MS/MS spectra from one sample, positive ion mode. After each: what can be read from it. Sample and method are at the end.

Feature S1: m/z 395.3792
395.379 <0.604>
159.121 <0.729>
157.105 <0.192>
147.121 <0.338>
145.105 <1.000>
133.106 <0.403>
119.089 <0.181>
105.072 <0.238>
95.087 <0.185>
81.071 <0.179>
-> Small ions: 95.087 C7H11+, 81.071 C6H9+. RT = 473 s

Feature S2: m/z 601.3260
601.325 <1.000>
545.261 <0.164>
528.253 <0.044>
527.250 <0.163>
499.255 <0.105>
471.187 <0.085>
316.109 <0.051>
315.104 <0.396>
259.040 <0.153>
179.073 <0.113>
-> Tentative formulas, best first: C30H49O12+, score 0.11. Mass differences fit C4H8 to 545.261. RT = 494 s

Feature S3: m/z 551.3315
551.330 <1.000> <C33H44FN2O4+ precursor>
549.354 <0.047>
549.313 <0.100>
495.268 <0.068> <C29H36FN2O4+ loss of C4H8>
477.256 <0.093> <C29H34FN2O3+ loss of C4H10O>
451.292 <0.059> <C28H39N2O3+>
449.253 <0.065> <C29H34FO3+>
421.196 <0.043> <C25H26FN2O3+>
338.115 <0.054>
-> Tentative composition C33H44FN2O4+. A better scan would help confirm this. Confidence 0.73. RT = 506 s.
Chance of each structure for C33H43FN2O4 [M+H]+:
- Cc1nc2c(cc(C3CCC(C)(C)CC3)n2C)c(-c2cc(F)c3c(c2C)CCCO3)c1C(OC(C)(C)C)C(=O)O, p=27%
- not listed, p=73%

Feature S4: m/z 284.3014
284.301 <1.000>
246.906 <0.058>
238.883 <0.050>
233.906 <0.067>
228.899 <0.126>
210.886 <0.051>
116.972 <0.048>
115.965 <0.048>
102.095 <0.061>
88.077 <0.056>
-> Likely inorganic or metal-containing ion. Confidence 0.80. RT = 510 s

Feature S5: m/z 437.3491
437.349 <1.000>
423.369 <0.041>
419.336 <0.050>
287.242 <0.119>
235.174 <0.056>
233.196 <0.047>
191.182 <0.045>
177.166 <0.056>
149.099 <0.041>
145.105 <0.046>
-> Mass differences fit H2O to 419.336. RT = 534 s

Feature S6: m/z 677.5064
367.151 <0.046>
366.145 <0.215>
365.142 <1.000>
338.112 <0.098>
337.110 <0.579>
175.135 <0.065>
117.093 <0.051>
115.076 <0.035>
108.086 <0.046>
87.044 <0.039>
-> Tentative composition C37H70N2NaO7+. A better scan would help confirm this. RT = 539 s

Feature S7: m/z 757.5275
757.528 <1.000> <C42H75N2NaO6P+ precursor>
680.470 <0.010>
621.437 <0.014>
563.386 <0.010>
447.299 <0.020>
389.254 <0.021>
331.213 <0.011>
215.150 <0.007> <C12H20N2Na+>
175.132 <0.008> <C9H19O3+>
117.093 <0.014> <C6H13O2+>
-> Tentative composition C42H75N2NaO6P+. Another ion of the same compound would help confirm this. Confidence 0.86. RT = 563 s

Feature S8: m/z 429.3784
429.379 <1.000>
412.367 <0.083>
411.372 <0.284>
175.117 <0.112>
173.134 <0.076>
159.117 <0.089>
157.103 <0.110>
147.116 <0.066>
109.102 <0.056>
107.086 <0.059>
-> Ion formula C29H49O2+; adduct and structure open. A better scan would help confirm this. RT = 564 s

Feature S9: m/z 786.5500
786.548 <1.000> <C44H78NNaO7P+ precursor>
679.469 <0.010>
563.386 <0.020>
505.351 <0.019>
447.298 <0.012>
389.255 <0.013>
313.203 <0.009>
233.177 <0.011> <C12H25O4+>
186.124 <0.012> <C11H17NNa+>
117.093 <0.018> <C6H13O2+>
-> Tentatively the lipid PC O-36:6 (C44H78NO7P, [M+Na]+). Another ion of the same compound would help confirm this. Confidence 0.63. RT = 575 s

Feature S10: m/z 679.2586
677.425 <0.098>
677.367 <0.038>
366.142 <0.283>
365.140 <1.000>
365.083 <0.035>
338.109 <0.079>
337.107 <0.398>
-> Tentative formulas, best first: C33H43O15+, score 0.27. RT = 593 s

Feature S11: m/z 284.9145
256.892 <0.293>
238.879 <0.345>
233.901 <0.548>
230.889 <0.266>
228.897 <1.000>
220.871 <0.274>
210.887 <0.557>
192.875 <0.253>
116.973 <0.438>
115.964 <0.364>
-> Likely inorganic or metal-containing ion. Confidence 0.80. RT = 610 s

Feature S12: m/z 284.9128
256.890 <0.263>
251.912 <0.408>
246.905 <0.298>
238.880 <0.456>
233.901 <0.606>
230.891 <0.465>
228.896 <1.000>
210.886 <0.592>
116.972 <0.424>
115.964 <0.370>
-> Likely inorganic or metal-containing ion. Confidence 0.80. RT = 642 s

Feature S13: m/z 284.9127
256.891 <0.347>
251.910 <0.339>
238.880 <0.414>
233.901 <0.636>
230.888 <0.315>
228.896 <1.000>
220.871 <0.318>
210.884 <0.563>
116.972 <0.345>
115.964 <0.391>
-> Likely inorganic or metal-containing ion. Confidence 0.80. RT = 674 s

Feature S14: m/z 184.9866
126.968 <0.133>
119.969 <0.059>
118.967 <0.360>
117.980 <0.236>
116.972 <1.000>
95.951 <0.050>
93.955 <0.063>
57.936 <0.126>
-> Likely inorganic or metal-containing ion. Confidence 0.80. RT = 677 s

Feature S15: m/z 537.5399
535.321 <0.114>
489.808 <0.105>
426.802 <0.177>
381.801 <0.208>
336.805 <0.195>
318.793 <0.093>
299.309 <0.177> <C18H39N2O+>
283.285 <0.222>
282.281 <1.000> <C18H36NO+>
281.296 <0.134> <C18H37N2+>
-> [M+H]+ of C34H68N2O2; a weak lead is N-[2-(hexadecanoylamino)ethyl]hexadecanamide, CCCCCCCCCCCCCCCC(=O)NCCNC(=O)CCCCCCCCCCCCCCC or something close to it. Class: Fatty Acyls. Confidence 0.65. RT = 677 s.
Chance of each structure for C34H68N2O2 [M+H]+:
- N-[2-(hexadecanoylamino)ethyl]hexadecanamide, CCCCCCCCCCCCCCCC(=O)NCCNC(=O)CCCCCCCCCCCCCCC, p=65%
- not listed, p=35%

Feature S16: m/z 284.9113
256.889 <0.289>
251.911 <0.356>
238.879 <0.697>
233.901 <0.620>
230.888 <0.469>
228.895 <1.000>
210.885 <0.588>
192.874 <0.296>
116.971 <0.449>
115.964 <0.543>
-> Likely inorganic or metal-containing ion. Confidence 0.80. RT = 706 s

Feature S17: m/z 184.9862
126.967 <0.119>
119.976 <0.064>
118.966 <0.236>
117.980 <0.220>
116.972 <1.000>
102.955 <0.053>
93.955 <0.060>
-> Likely inorganic or metal-containing ion. Confidence 0.80. RT = 712 s

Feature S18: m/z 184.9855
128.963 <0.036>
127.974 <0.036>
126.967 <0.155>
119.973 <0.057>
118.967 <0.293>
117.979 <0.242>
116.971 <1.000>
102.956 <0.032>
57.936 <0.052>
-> Likely inorganic or metal-containing ion. Confidence 0.80. RT = 733 s

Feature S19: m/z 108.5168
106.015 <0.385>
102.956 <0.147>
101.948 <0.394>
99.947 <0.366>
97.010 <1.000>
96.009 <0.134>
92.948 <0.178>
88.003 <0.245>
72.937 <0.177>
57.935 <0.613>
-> Likely inorganic or metal-containing ion. A better scan would help confirm this. Confidence 0.72. RT = 734 s

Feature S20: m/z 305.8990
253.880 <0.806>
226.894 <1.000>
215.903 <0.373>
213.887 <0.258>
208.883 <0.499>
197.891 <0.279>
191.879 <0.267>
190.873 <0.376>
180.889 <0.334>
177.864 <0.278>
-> Likely inorganic or metal-containing ion. Confidence 0.80. RT = 742 s

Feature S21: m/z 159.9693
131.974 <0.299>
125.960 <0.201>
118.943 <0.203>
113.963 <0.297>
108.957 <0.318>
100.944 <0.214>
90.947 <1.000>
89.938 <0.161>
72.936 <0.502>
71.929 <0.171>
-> Likely inorganic or metal-containing ion. Confidence 0.80. RT = 743 s

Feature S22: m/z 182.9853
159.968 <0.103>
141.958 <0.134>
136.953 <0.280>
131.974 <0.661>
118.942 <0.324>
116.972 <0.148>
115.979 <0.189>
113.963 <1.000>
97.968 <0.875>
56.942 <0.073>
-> Likely inorganic or metal-containing ion. Confidence 0.80. RT = 745 s

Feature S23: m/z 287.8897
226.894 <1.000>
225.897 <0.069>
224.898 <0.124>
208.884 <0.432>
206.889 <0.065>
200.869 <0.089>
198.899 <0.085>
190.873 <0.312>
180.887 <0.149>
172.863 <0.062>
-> Likely inorganic or metal-containing ion. Confidence 0.80. RT = 746 s

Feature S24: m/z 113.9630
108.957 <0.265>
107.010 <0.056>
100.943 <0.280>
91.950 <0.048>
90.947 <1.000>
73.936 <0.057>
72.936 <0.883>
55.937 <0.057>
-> Likely inorganic or metal-containing ion. Confidence 0.80. RT = 746 s

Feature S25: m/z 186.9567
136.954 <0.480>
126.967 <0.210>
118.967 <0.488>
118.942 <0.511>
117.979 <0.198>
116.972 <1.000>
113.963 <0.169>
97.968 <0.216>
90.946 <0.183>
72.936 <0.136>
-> Likely inorganic or metal-containing ion. Confidence 0.80. RT = 748 s

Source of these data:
Species: Homo sapiens
Instrument: maXis
Preparation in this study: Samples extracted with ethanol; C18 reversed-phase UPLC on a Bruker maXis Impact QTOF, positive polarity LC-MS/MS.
Material: skin swab
Method: C18 RP-UPLC maXis Impact positive mode
Clinical group: healthy late preterm infant
Tags: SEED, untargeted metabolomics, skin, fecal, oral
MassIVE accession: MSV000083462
